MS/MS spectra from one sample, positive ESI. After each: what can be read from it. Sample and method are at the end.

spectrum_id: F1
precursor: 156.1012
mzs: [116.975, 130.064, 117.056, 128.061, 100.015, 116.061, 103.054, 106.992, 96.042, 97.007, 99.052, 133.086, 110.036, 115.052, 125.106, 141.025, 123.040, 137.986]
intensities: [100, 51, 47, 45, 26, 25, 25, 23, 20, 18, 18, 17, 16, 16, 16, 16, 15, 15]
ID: Best ion formula, uncertain: C8H14NO2+. Much of the strong signal is not assigned to this ion. Retention time: 3.6 min.

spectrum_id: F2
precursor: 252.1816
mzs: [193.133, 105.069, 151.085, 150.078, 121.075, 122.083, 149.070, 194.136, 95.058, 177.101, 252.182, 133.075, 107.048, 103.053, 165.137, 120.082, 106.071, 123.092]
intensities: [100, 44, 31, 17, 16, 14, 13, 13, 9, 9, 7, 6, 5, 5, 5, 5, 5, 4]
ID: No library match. No confident formula. Retention time: 3.7 min.

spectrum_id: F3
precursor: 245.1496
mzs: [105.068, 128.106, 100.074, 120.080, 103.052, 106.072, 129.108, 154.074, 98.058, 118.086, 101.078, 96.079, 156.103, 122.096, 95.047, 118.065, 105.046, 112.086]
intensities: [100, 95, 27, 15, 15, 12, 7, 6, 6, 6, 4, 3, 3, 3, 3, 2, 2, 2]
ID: C11H21N2O4+; most likely C11H20N2O4 as [M+H]+. No structure assigned. Class: Carboxylic acids and derivatives. Retention time: 3.8 min.
Annotated peaks: 128.106 = C7H14NO+ (loss of C4H7NO3) | 120.080 = C8H10N+ (loss of C3H11NO4) | 118.086 = C5H12NO2+ (loss of C6H9NO2) | 105.068 = C8H9+ (loss of C3H12N2O4) | 103.052 = C8H7+ (loss of C3H14N2O4) | 100.074 = C5H10NO+ (loss of C6H11NO3) | 98.058 = C5H8NO+ (loss of C6H13NO3)

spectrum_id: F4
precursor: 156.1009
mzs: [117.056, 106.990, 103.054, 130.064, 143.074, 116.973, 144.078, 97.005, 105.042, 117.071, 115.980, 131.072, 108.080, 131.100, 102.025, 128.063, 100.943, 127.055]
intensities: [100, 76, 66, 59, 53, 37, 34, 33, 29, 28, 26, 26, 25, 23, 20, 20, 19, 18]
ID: Best ion formula, uncertain: C8H14NO2+. Much of the strong signal is not assigned to this ion. Retention time: 3.8 min.

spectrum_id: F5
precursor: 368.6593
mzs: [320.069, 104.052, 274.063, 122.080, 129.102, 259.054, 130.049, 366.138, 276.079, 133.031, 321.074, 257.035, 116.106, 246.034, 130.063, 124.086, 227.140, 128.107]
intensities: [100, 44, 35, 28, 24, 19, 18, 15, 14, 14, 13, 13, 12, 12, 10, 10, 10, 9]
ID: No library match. No confident formula. Fragments with one fitting formula: 122.080 C4H12NO3+. Retention time: 3.8 min.

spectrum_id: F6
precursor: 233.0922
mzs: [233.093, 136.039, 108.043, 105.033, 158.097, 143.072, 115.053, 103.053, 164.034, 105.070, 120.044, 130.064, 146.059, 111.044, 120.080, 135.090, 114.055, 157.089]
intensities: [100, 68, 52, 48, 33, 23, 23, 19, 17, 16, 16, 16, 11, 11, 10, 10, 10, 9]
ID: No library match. Candidate ion formulas, none certain: C12H13N2O3+, score 0.65. Top candidate: [M+H]+ of C12H12N2O3. Assuming C12H13N2O3+: fragments: 164.034 C8H6NO3+, 158.097 C11H12N+, 146.059 C9H8NO+, 136.039 C7H6NO2+, 135.090 C8H11N2+, 130.064 C9H8N+, 120.080 C8H10N+, 120.044 C7H6NO+, 115.053 C9H7+, 114.055 C5H8NO2+, 111.044 C6H7O2+, 108.043 C6H6NO+, 105.070 C8H9+, 105.033 C7H5O+, 103.053 C8H7+. Retention time: 3.8 min.

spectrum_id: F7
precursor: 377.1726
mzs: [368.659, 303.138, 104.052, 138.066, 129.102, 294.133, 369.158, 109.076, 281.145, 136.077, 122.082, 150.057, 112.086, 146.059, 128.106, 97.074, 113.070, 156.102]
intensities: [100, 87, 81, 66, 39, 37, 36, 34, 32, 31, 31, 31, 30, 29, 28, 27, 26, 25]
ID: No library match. No confident formula. Fragments with one fitting formula: 109.076 C6H9N2+. Retention time: 3.9 min.

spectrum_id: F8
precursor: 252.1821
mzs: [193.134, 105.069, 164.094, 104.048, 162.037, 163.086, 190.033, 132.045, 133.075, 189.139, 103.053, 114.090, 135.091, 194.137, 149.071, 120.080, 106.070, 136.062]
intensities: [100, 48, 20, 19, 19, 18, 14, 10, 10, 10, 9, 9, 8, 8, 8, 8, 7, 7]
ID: Best ion formula, uncertain: C12H22N5O+. A better scan would help confirm this. Retention time: 3.9 min.
Annotated peaks: 193.134 = C11H17N2O+ (loss of CH5N3) | 163.086 = C9H11N2O+ (loss of C3H11N3) | 149.071 = C8H9N2O+ (loss of C4H13N3) | 135.091 = C8H11N2+ (loss of C4H11N3O) | 133.075 = C8H9N2+ (loss of C4H13N3O) | 132.045 = C8H6NO+ (loss of C4H16N4) | 120.080 = C8H10N+ (loss of C4H12N4O) | 114.090 = C6H12NO+ (loss of C6H10N4) | 105.069 = C8H9+ (loss of C4H13N5O) | 104.048 = C7H6N+ (loss of C5H16N4O) | 103.053 = C8H7+ (loss of C4H15N5O)
Possible structures for C12H21N5O [M+H]+ (probability): CC(C)C1C(=O)C(CCCNC(=N)N)=NC=C1N: 0.13 | CCC(C)c1ncc(CCCNC(=N)N)[nH]c1=O (in silico): 0.05 | Arglecin, CC(C)Cc1ncc(CCCNC(=N)N)[nH]c1=O: 0.04 | none of these: 0.78

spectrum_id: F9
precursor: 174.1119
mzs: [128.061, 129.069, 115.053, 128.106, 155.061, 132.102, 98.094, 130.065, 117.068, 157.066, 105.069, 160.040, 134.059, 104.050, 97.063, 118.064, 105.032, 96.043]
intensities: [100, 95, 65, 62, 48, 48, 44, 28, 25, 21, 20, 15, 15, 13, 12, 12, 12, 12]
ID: Best ion formula, uncertain: C8H16NO3+. Much of the strong signal is not assigned to this ion. Retention time: 4.0 min.

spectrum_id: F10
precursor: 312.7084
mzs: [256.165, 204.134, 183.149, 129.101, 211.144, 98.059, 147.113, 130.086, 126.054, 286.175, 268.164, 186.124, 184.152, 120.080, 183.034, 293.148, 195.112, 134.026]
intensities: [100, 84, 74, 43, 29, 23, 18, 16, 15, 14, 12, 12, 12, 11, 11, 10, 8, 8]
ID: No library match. No confident formula. Retention time: 4.0 min.

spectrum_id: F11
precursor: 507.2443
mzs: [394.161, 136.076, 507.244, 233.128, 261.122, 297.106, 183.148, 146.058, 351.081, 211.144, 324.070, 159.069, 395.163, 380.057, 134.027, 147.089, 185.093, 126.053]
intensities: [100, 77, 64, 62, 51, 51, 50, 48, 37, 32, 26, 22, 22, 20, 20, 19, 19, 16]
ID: C24H35N4O8+; most likely C24H34N4O8 as [M+H]+. No structure assigned. A better scan would help confirm this. Retention time: 4.0 min.
Annotated peaks: 507.244 = C24H35N4O8+ precursor | 351.081 = C15H15N2O8+ (loss of C9H20N2) | 324.070 = C14H14NO8+ (loss of C10H21N3) | 297.106 = C13H17N2O6+ | 261.122 = C14H17N2O3+ | 233.128 = C13H17N2O2+ | 211.144 = C11H19N2O2+ | 185.093 = C8H13N2O3+ | 183.148 = C10H19N2O+ | 147.089 = C9H11N2+ | 146.058 = C9H8NO+ | 136.076 = C8H10NO+ | 126.053 = C6H8NO2+
Possible structures for C24H34N4O8 [M+H]+ (probability): CC(C)CC(N)C(=O)N1CCCC1C(=O)NC(Cc1ccc(O)cc1)C(=O)NC(CC(=O)O)C(=O)O (in silico): 0.07 | CCC(C)C(N)C(=O)N1CCCC1C(=O)NC(Cc1ccc(O)cc1)C(=O)NC(CC(=O)O)C(=O)O (in silico): 0.04 | none of these: 0.89

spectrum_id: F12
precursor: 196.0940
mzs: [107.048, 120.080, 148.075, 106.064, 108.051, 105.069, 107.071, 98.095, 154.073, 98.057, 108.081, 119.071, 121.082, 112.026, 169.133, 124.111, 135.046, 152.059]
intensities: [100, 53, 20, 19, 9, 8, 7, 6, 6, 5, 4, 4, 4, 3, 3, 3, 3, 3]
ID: Best ion formula, uncertain: C8H15NNaO3+. This ion alone may not settle the call. Retention time: 4.0 min.
Annotated peaks: 120.080 = C8H10N+ (loss of H5NaO3) | 107.071 = C4H11O3+ (loss of C4H4NNa) | 105.069 = C8H9+ (loss of H6NNaO3) | 98.095 = C6H12N+ (loss of C2H3NaO3) | 98.057 = C3H9NNaO+ (loss of C5H6O2)

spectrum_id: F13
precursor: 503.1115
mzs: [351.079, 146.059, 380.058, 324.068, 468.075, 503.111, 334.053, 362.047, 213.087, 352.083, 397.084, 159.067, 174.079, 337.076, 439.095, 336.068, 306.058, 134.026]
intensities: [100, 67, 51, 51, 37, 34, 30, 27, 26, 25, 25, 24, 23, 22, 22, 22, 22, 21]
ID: Likely metal adduct ion. Retention time: 4.1 min.

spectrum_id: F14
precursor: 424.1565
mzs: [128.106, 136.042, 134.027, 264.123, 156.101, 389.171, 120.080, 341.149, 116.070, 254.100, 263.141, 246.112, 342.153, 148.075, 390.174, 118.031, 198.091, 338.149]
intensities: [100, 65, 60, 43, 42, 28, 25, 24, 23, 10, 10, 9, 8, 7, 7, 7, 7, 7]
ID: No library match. Candidate ion formulas, none certain: C24H26NO4S+, score 0.14; C21H30NO4S2+, score 0.11. Fragments with one fitting formula: 116.070 C5H10NO2+. Retention time: 4.1 min.

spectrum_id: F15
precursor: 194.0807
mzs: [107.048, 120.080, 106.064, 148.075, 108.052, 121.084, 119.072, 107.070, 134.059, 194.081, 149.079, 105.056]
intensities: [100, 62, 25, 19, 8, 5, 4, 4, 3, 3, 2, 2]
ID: Best ion formula, uncertain: C10H12NO3+. A better scan would help confirm this. Retention time: 4.2 min.
Annotated peaks: 194.081 = C10H12NO3+ precursor | 148.075 = C9H10NO+ (loss of CH2O2) | 120.080 = C8H10N+ (loss of C2H2O3) | 107.048 = C7H7O+ (loss of C3H5NO2) | 106.064 = C7H8N+ (loss of C3H4O3)

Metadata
Organism: Photorhabdus or Xenorhabdus
Acquired on: impact
Preparation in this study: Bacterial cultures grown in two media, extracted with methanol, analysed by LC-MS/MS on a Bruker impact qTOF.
Material: bacterial culture extract
Method: Bruker impact qTOF LC-MS/MS
Extract: methanol
Dataset: PhotoXeno Thai screen
Repository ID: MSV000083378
